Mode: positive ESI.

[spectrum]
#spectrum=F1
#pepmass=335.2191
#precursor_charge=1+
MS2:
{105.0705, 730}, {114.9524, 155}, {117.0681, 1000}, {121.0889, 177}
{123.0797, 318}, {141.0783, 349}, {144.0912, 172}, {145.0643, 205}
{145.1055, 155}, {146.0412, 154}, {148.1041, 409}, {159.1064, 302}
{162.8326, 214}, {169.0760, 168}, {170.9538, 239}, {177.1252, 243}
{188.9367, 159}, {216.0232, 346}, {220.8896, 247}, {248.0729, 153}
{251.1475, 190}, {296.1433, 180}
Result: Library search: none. Formula: undetermined. Small ions: 105.0705 C8H9+. tR 25.0 min.

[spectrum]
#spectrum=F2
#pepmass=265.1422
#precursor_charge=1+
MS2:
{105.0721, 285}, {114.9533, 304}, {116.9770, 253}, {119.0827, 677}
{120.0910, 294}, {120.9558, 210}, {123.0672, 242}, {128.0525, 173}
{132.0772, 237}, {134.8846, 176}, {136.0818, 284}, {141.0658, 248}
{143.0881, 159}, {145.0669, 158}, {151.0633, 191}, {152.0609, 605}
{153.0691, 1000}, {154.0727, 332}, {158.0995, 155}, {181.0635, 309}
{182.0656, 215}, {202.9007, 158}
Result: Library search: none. Formula: undetermined. tR 25.0 min.

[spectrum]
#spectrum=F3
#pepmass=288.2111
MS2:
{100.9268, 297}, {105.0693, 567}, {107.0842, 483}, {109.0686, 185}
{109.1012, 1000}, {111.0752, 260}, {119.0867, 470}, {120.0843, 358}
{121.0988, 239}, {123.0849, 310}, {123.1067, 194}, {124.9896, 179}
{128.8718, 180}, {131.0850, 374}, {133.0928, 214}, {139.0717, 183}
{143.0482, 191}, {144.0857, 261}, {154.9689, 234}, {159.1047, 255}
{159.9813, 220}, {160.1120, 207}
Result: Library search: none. Formula: undetermined. Small ions: 109.1012 C8H13+. tR 25.0 min.

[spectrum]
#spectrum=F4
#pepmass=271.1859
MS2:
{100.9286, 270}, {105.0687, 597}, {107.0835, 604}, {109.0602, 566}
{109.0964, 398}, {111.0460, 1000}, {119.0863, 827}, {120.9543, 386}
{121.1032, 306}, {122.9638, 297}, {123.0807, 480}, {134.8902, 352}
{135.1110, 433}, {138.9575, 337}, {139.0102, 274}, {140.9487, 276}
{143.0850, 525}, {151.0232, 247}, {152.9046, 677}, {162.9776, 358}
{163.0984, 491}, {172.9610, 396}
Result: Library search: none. Formula: undetermined. tR 25.1 min.

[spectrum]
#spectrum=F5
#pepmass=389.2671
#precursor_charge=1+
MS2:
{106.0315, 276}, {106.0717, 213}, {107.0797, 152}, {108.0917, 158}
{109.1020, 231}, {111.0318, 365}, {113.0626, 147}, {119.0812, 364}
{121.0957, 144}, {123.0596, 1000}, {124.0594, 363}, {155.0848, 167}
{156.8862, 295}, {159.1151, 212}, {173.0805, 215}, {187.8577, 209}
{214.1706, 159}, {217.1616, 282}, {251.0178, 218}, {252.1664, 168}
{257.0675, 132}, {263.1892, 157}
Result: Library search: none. Formula: undetermined. Small ions: 119.0812 C4H11N2O2+. tR 25.1 min.

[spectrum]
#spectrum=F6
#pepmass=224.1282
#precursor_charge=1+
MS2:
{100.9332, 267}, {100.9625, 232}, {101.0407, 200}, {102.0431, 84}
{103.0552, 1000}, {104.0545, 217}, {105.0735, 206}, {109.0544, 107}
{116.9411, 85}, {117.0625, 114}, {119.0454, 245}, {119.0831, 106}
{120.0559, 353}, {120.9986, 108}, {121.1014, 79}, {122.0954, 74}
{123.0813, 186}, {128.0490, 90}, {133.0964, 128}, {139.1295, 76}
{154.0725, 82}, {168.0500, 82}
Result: Main product ions: 128.0490 C9H6N+, 121.1014 C9H13+, 103.0552 C8H7+. Best ion formula, uncertain: C12H18NO3+. Some main peaks are unassigned, so the spectrum may be mixed. tR 25.1 min.

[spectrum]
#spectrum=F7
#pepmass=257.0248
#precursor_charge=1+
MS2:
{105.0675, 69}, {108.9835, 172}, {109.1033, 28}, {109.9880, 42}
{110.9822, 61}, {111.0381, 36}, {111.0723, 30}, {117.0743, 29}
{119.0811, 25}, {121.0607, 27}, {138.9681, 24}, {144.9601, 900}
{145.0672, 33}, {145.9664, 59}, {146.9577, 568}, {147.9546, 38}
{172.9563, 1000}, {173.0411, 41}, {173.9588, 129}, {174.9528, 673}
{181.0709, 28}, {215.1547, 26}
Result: Likely inorganic or metal-containing ion. Estimated probability 0.80. tR 25.1 min.

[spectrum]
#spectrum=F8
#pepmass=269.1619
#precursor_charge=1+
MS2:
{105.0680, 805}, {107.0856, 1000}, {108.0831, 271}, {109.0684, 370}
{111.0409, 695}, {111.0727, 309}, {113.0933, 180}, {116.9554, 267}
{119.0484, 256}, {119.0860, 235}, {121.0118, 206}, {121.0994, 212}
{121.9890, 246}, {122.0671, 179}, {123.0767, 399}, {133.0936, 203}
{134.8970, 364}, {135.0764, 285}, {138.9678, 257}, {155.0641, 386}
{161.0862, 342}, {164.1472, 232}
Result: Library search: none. Formula: undetermined. Small ions: 119.0860 C9H11+, 107.0856 C8H11+. tR 25.1 min.

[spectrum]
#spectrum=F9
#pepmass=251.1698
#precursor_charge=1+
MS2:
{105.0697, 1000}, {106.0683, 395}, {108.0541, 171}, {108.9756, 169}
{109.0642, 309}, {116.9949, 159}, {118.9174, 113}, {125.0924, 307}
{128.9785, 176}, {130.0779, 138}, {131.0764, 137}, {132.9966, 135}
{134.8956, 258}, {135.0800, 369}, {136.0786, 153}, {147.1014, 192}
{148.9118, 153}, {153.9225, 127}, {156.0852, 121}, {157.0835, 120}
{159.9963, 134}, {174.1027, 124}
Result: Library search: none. Formula: undetermined. tR 25.2 min.

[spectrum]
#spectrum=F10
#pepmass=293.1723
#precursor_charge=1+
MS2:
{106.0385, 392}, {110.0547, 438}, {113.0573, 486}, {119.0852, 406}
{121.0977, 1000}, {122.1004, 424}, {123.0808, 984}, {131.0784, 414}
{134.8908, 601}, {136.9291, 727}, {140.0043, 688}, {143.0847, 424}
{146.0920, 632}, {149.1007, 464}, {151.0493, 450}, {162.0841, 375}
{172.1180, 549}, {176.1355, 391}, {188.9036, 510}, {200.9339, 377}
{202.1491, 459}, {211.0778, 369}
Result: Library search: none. Formula: undetermined. Small ions: 121.0977 C4H13N2O2+. tR 25.2 min.

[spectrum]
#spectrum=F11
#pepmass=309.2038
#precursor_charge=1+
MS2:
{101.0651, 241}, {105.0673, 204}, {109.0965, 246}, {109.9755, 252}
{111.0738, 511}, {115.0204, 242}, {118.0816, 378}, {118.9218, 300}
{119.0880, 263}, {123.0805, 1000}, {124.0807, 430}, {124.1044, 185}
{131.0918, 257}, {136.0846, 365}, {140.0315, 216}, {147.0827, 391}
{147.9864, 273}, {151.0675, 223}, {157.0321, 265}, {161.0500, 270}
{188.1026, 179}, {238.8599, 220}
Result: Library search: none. Formula: undetermined. tR 25.2 min.

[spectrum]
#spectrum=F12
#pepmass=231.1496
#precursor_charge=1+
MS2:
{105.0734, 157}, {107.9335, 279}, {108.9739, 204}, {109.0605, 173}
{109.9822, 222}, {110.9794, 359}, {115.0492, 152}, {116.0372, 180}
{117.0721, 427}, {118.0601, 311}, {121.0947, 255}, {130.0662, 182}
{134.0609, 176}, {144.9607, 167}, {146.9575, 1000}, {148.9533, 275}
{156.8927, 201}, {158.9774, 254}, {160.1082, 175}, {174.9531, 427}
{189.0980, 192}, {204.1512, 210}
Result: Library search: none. Formula: undetermined. tR 25.3 min.

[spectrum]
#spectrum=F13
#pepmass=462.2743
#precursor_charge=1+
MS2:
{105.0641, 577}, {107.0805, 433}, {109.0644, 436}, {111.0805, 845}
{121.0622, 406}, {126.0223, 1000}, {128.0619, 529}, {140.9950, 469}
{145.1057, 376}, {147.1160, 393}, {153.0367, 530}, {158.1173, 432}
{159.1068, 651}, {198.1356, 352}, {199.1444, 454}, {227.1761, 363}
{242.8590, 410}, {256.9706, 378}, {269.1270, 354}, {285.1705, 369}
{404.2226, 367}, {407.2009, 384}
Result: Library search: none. Formula: undetermined. Small ions: 158.1173 C8H16NO2+, 111.0805 C7H11O+. tR 25.3 min.

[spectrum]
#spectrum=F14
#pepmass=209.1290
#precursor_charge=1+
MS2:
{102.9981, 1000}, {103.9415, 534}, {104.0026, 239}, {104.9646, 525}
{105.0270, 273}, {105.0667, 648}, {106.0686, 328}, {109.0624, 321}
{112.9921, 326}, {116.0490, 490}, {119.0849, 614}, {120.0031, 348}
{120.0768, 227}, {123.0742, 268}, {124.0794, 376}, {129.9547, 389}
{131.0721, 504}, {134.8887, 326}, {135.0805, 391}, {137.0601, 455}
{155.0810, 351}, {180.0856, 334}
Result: The ion at 105.0667 would be the monomer if this is a proton-bound dimer. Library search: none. Formula: undetermined. Small ions: 137.0601 C8H9O2+, 135.0805 C9H11O+. tR 25.4 min.

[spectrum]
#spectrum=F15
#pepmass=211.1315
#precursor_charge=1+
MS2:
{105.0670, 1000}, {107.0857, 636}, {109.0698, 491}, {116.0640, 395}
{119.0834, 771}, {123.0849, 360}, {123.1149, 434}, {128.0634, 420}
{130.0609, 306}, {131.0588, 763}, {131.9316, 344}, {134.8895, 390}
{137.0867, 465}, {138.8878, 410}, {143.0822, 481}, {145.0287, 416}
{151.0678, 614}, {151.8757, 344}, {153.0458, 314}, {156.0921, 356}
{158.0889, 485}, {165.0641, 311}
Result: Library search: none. Formula: undetermined. Small ions: 107.0857 C8H11+. tR 25.4 min.

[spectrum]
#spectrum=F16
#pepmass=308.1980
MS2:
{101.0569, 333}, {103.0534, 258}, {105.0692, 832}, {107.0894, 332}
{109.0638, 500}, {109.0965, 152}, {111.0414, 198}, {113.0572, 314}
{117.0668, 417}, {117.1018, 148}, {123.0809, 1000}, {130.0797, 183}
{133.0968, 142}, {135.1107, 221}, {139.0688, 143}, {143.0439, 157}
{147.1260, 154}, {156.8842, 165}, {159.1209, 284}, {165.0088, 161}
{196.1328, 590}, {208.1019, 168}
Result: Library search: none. Formula: undetermined. tR 25.4 min.

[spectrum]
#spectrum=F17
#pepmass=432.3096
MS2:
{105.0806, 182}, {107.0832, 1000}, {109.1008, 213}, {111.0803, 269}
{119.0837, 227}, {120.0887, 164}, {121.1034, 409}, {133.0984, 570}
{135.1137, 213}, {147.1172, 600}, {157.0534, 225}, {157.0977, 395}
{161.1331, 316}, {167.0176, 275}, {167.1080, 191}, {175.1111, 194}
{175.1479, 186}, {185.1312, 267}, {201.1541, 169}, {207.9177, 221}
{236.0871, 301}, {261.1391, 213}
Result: Best ion formula, uncertain: C26H42NO4+. This scan alone may not settle the call. Some main peaks are unassigned, so the spectrum may be mixed. tR 25.5 min.

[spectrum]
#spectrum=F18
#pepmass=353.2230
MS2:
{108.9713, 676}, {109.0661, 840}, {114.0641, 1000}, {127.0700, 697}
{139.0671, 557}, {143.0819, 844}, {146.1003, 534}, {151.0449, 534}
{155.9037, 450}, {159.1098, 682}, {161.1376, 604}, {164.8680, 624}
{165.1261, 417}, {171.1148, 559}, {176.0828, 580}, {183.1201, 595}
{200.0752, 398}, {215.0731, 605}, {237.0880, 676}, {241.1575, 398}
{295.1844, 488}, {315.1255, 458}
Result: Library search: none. Formula: undetermined. Small ions: 143.0819 C6H11N2O2+. tR 25.5 min.

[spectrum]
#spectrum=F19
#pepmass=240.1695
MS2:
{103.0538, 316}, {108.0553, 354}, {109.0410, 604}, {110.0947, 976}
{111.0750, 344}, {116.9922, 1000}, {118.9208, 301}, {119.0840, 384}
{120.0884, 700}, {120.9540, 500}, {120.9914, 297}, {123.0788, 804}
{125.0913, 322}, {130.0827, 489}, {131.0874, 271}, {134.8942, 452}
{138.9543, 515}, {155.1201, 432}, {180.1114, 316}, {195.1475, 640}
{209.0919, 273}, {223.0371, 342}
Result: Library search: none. Formula: undetermined. Precursor loses CH3NO to 195.1475. Small ions: 108.0553 C5H6N3+. tR 25.5 min.

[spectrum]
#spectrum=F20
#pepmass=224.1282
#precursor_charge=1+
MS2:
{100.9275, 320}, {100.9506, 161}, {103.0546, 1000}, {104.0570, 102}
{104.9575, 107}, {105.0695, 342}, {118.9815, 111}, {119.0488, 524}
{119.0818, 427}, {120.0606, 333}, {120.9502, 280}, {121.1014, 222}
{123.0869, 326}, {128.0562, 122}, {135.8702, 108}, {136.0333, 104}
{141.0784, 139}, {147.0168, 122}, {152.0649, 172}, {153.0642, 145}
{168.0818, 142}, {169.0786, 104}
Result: Fragment formulas: 121.1014 C9H13+, 119.0488 C8H7O+, 105.0695 C8H9+, 103.0546 C8H7+. Ion formula C12H18NO3+; adduct and structure open. Some main peaks are unassigned, so the spectrum may be mixed. tR 25.6 min.

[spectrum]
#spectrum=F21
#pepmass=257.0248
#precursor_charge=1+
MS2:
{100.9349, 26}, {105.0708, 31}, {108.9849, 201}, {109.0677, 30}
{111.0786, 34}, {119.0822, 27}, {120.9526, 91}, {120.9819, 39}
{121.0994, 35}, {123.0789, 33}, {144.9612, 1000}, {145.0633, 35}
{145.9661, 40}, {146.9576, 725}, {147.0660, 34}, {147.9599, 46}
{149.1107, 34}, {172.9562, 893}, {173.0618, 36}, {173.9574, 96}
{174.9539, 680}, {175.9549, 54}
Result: Likely inorganic or metal-containing ion. Estimated probability 0.80. tR 25.6 min.

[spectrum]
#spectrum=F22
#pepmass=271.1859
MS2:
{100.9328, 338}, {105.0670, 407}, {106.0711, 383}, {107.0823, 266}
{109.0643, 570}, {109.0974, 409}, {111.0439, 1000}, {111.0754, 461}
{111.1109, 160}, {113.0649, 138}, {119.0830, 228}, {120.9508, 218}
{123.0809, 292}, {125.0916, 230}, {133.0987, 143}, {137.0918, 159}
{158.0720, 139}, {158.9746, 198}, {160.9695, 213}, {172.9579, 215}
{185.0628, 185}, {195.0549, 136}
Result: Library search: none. Formula: undetermined. tR 25.7 min.

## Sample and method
Listed for the study as a whole: rat, mouse
Instrument: 6530 QTOF/MS
Preparation in this study: Plasma samples from orally dosed animals analysed by LC-MS/MS on an Agilent 6530 QTOF.
Time: 2 h
Material: plasma
Data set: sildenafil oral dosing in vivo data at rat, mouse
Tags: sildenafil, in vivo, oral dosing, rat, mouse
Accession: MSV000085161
